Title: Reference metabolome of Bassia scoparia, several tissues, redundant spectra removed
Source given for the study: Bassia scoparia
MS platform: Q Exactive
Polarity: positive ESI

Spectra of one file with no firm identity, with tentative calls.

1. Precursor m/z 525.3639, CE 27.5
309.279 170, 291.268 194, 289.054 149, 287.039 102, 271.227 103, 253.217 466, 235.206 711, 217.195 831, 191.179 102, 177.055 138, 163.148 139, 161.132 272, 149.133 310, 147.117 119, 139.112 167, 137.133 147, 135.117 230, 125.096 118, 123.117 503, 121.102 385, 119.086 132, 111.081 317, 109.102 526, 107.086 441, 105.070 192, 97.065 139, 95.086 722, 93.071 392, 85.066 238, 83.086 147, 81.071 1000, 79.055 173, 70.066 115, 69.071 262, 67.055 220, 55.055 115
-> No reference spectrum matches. Formula: undetermined. Small ions: 163.148 C12H19+, 161.132 C12H17+, 149.133 C11H17+, 147.117 C11H15+, 139.112 C9H15O+, 137.133 C10H17+, 135.117 C10H15+, 125.096 C8H13O+, 123.117 C9H15+, 121.102 C9H13+, 119.086 C9H11+, 111.081 C7H11O+, 109.102 C8H13+, 107.086 C8H11+, 105.070 C8H9+, 97.065 C6H9O+, 95.086 C7H11+, 93.071 C7H9+, 85.066 C5H9O+.

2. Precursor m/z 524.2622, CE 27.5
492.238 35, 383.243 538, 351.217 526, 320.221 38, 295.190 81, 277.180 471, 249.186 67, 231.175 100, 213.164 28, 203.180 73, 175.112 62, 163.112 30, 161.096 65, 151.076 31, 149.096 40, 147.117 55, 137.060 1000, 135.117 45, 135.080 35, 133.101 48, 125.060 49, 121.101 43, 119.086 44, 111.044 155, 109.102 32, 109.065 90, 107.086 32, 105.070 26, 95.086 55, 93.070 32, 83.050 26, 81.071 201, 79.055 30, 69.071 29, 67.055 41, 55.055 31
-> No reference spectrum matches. Ranked ion formulas (unconfirmed): C23H43NO10P+, score 0.50; C28H39NNaO7+, score 0.12. Neutral losses: C2H8NO4P to 383.243. Small ions: 147.117 C11H15+, 111.044 C6H7O2+, 109.065 C7H9O+, 95.086 C7H11+, 81.071 C6H9+.

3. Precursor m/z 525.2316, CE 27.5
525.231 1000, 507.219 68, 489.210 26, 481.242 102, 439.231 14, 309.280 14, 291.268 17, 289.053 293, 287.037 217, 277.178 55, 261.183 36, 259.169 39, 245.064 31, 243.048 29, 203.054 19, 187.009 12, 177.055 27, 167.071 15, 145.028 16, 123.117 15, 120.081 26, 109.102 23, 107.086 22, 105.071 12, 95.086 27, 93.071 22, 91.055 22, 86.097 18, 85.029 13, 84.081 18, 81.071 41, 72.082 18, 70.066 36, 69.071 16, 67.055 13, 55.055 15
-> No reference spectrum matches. Formula: undetermined. Neutral losses: CO2 to 481.242. Small ions: 167.071 C9H11O3+, 123.117 C9H15+, 120.081 C8H10N+, 109.102 C8H13+, 107.086 C8H11+, 95.086 C7H11+, 93.071 C7H9+, 86.097 C5H12N+, 84.081 C5H10N+.

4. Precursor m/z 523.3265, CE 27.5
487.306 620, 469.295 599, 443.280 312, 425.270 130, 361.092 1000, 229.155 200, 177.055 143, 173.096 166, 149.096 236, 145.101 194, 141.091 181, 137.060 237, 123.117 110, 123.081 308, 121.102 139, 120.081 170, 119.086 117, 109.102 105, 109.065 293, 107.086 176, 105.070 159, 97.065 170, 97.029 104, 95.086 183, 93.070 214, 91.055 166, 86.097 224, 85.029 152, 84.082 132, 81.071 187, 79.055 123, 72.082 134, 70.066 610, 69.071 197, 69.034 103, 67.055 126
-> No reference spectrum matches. Formula: undetermined. Neutral losses: 2 H2O to 487.306, 3 H2O to 469.295. Small ions: 149.096 C10H13O+, 145.101 C11H13+, 141.091 C8H13O2+, 123.117 C9H15+, 123.081 C8H11O+, 121.102 C9H13+, 120.081 C8H10N+, 119.086 C9H11+, 109.102 C8H13+, 109.065 C7H9O+, 107.086 C8H11+, 105.070 C8H9+, 97.065 C6H9O+, 97.029 C5H5O2+, 95.086 C7H11+, 93.070 C7H9+, 91.055 C7H7+, 86.097 C5H12N+, 85.029 C4H5O2+, 81.071 C6H9+, 79.055 C6H7+, 69.034 C4H5O+.

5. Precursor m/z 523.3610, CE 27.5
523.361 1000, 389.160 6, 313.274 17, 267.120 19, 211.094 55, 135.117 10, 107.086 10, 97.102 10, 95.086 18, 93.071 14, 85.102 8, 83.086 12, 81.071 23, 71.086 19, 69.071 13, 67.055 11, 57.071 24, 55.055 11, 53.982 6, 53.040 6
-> Tentative composition C28H52NaO7+.
Peak formulas, by exact mass: m/z 523.361 C28H52NaO7+ precursor; m/z 313.274 C19H37O3+; m/z 267.120 C12H20NaO5+; m/z 211.094 C9H16NaO4+; m/z 135.117 C10H15+; m/z 107.086 C8H11+; m/z 97.102 C7H13+; m/z 95.086 C7H11+; m/z 93.071 C7H9+; m/z 85.102 C6H13+; m/z 83.086 C6H11+; m/z 81.071 C6H9+; m/z 71.086 C5H11+; m/z 69.071 C5H9+; m/z 67.055 C5H7+; m/z 57.071 C4H9+; m/z 55.055 C4H7+; m/z 53.040 C4H5+

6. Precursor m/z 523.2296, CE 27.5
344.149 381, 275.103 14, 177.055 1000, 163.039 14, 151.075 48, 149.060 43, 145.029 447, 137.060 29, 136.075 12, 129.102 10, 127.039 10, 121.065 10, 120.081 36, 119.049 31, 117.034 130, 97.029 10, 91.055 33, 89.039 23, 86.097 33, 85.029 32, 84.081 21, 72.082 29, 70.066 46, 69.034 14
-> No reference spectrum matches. Ranked ion formulas (unconfirmed): C26H39N2O5S2+, score 0.16; C25H35N2O10+, score 0.11.

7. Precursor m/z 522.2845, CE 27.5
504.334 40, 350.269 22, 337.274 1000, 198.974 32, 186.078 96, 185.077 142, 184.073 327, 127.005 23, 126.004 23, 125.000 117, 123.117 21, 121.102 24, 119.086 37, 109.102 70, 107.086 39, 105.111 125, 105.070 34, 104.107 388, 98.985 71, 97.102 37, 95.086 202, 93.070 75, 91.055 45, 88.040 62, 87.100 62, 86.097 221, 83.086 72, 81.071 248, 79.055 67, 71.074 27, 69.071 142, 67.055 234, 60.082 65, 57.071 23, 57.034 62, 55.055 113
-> A weak lead: LPS 18:2, C24H44NO9P, [M+H]+.
Peak formulas, by exact mass: m/z 337.274 C21H37O3+; m/z 184.073 C5H15NO4P+; m/z 125.000 C2H6O4P+; m/z 109.102 C8H13+; m/z 104.107 C5H14NO+; m/z 98.985 H4O4P+; m/z 95.086 C7H11+; m/z 93.070 C7H9+; m/z 91.055 C7H7+; m/z 88.040 C3H6NO2+; m/z 86.097 C5H12N+; m/z 83.086 C6H11+; m/z 81.071 C6H9+; m/z 79.055 C6H7+; m/z 69.071 C5H9+; m/z 67.055 C5H7+; m/z 60.082 C3H10N+; m/z 57.034 C3H5O+; m/z 55.055 C4H7+

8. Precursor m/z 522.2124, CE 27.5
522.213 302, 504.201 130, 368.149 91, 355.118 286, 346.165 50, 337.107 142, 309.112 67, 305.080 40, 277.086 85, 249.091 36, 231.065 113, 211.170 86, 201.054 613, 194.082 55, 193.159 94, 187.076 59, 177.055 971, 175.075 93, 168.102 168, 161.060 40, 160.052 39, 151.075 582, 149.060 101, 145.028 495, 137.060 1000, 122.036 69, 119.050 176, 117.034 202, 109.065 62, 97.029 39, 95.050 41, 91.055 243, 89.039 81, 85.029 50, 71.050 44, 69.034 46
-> Likely formula C29H31NO8 ([M+H]+, ion C29H32NO8+).
Structure candidates, most likely first: COc1cc(C=CC(=O)Nc2c(C=Cc3cc(OC)c(OC)c(OC)c3)ccc(OC)c2OC)ccc1O as [M+H]+: 0.07; COc1ccc(CCOc2cc(C=CC(=O)CC(=O)C=Cc3ccc(O)c(OC)c3)ccc2O)cc1O as [M+NH4]+: 0.06; COc1ccc(C=CC(=O)Nc2cc(C=Cc3cc(OC)c(OC)c(OC)c3)cc(OC)c2OC)cc1O as [M+H]+: 0.03; not listed: 0.84
Peak formulas, by exact mass: m/z 522.213 C29H32NO8+ precursor; m/z 504.201 C29H30NO7+ (loss of H2O); m/z 368.149 C21H22NO5+; m/z 355.118 C20H19O6+; m/z 346.165 C19H24NO5+; m/z 337.107 C20H17O5+; m/z 309.112 C19H17O4+; m/z 277.086 C18H13O3+; m/z 231.065 C13H11O4+; m/z 211.170 C13H23O2+; m/z 194.082 C10H12NO3+; m/z 193.159 C13H21O+; m/z 187.076 C12H11O2+; m/z 177.055 C10H9O3+; m/z 175.075 C11H11O2+; m/z 168.102 C9H14NO2+; m/z 161.060 C10H9O2+; m/z 151.075 C9H11O2+; m/z 149.060 C9H9O2+; m/z 145.028 C9H5O2+; m/z 137.060 C8H9O2+; m/z 119.050 C8H7O+; m/z 117.034 C8H5O+; m/z 109.065 C7H9O+; m/z 95.050 C6H7O+; m/z 91.055 C7H7+; m/z 89.039 C7H5+; m/z 85.029 C4H5O2+; m/z 71.050 C4H7O+; m/z 69.034 C4H5O+

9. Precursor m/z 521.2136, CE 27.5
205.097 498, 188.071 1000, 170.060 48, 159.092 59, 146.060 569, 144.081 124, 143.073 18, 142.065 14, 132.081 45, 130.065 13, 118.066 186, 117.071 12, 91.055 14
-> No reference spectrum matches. Ranked ion formulas (unconfirmed): C25H33N2O10+, score 0.59. Under C25H33N2O10+: fragments: 205.097 C11H13N2O2+, 188.071 C11H10NO2+, 170.060 C11H8NO+, 159.092 C10H11N2+, 146.060 C9H8NO+, 144.081 C10H10N+, 132.081 C9H10N+, 118.066 C8H8N+.

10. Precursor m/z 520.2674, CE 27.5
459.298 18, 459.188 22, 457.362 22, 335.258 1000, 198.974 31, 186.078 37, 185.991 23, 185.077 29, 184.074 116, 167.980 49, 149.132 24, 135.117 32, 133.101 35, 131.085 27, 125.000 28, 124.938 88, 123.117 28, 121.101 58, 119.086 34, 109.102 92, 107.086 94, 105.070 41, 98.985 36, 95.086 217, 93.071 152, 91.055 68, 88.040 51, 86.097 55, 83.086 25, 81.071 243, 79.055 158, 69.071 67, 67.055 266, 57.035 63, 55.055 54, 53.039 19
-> A weak lead: LPS 18:3, C24H42NO9P, [M+H]+.
Peak formulas, by exact mass: m/z 335.258 C21H35O3+; m/z 184.074 C5H15NO4P+; m/z 121.101 C9H13+; m/z 109.102 C8H13+; m/z 107.086 C8H11+; m/z 105.070 C8H9+; m/z 95.086 C7H11+; m/z 93.071 C7H9+; m/z 91.055 C7H7+; m/z 88.040 C3H6NO2+; m/z 86.097 C5H12N+; m/z 81.071 C6H9+; m/z 79.055 C6H7+; m/z 69.071 C5H9+; m/z 67.055 C5H7+; m/z 57.035 C3H5O+; m/z 55.055 C4H7+

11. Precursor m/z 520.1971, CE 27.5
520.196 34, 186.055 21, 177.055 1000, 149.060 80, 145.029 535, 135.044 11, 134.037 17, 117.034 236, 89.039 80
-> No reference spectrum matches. Ranked ion formulas (unconfirmed): C29H30NO8+, score 0.87. The first would be C29H29NO8 as [M+H]+. Under C29H30NO8+: fragment formulas: 177.055 C10H9O3+, 149.060 C9H9O2+, 145.029 C9H5O2+, 117.034 C8H5O+, 89.039 C7H5+.

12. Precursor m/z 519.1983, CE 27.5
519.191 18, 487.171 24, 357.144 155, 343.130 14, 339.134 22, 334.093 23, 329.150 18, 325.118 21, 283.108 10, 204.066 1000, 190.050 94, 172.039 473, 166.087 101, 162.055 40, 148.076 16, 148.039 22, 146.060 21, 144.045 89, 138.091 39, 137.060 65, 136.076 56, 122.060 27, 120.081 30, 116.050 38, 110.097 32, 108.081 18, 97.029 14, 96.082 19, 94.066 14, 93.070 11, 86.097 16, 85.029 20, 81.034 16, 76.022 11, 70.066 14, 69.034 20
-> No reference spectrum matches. Ranked ion formulas (unconfirmed): C25H31N2O10+, score 0.43; C26H35N2O5S2+, score 0.14. Small ions: 136.076 C8H10NO+.

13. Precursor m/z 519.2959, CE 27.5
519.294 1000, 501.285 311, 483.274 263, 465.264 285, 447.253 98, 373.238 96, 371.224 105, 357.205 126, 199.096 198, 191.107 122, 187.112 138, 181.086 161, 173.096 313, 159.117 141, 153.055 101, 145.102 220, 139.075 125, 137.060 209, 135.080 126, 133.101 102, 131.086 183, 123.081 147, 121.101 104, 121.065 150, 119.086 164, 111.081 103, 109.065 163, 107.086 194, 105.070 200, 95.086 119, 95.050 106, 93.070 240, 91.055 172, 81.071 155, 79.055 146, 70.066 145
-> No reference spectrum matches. Formula: undetermined. Neutral losses: 3 H2O to 465.264, C6H10O4 to 373.238. Small ions: 159.117 C12H15+, 153.055 C8H9O3+, 145.102 C11H13+, 135.080 C9H11O+, 131.086 C10H11+, 123.081 C8H11O+, 121.101 C9H13+, 121.065 C8H9O+, 119.086 C9H11+, 111.081 C7H11O+, 109.065 C7H9O+, 107.086 C8H11+, 105.070 C8H9+, 95.086 C7H11+, 95.050 C6H7O+, 93.070 C7H9+, 91.055 C7H7+, 81.071 C6H9+.

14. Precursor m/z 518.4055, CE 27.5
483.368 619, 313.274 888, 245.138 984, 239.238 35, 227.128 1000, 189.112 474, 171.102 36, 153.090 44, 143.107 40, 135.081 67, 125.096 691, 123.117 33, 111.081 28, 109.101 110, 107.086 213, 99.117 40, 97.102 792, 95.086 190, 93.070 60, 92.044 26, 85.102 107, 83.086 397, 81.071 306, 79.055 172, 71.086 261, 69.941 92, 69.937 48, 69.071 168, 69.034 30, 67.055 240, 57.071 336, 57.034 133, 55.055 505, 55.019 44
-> Tentative composition C28H56NO7+.
Peak formulas, by exact mass: m/z 483.368 C28H51O6+ (loss of H2O + NH3); m/z 313.274 C19H37O3+; m/z 245.138 C12H21O5+; m/z 227.128 C12H19O4+; m/z 189.112 C9H17O4+; m/z 143.107 C8H15O2+; m/z 135.081 C9H11O+; m/z 125.096 C8H13O+; m/z 109.101 C8H13+; m/z 107.086 C8H11+; m/z 99.117 C7H15+; m/z 97.102 C7H13+; m/z 95.086 C7H11+; m/z 93.070 C7H9+; m/z 85.102 C6H13+; m/z 83.086 C6H11+; m/z 81.071 C6H9+; m/z 79.055 C6H7+; m/z 71.086 C5H11+; m/z 69.071 C5H9+; m/z 67.055 C5H7+; m/z 57.071 C4H9+; m/z 57.034 C3H5O+; m/z 55.055 C4H7+; m/z 55.019 C3H3O+

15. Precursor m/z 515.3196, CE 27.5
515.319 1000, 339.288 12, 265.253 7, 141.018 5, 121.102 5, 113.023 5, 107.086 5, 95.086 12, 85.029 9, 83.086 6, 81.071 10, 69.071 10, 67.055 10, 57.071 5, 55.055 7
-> Tentative composition C31H47O4S+.
Peak formulas, by exact mass: m/z 515.319 C31H47O4S+ precursor; m/z 265.253 C18H33O+; m/z 141.018 C6H5O4+; m/z 121.102 C9H13+; m/z 113.023 C5H5O3+; m/z 107.086 C8H11+; m/z 95.086 C7H11+; m/z 85.029 C4H5O2+; m/z 83.086 C6H11+; m/z 81.071 C6H9+; m/z 69.071 C5H9+; m/z 67.055 C5H7+; m/z 57.071 C4H9+; m/z 55.055 C4H7+

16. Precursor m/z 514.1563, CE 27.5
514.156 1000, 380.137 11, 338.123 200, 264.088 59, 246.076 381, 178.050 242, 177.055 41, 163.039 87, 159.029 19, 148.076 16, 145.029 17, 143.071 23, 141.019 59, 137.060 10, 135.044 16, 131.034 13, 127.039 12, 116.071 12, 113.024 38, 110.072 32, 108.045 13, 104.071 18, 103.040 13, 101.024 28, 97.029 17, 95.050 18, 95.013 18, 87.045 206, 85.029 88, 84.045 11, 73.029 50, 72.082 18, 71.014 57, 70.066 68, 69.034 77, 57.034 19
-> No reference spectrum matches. Ranked ion formulas (unconfirmed): C22H28NO13+, score 0.76. Under C22H28NO13+: main product ions: 338.123 C16H20NO7+, 264.088 C13H14NO5+, 246.076 C13H12NO4+, 178.050 C9H8NO3+, 177.055 C10H9O3+, 163.039 C9H7O3+, 159.029 C6H7O5+, 145.029 C9H5O2+, 143.071 C7H11O3+, 141.019 C6H5O4+, 135.044 C8H7O2+, 113.024 C5H5O3+, 101.024 C4H5O3+, 97.029 C5H5O2+, 95.050 C6H7O+, 95.013 C5H3O2+, 87.045 C4H7O2+, 85.029 C4H5O2+, 73.029 C3H5O2+, 71.014 C3H3O2+, 69.034 C4H5O+, 57.034 C3H5O+.
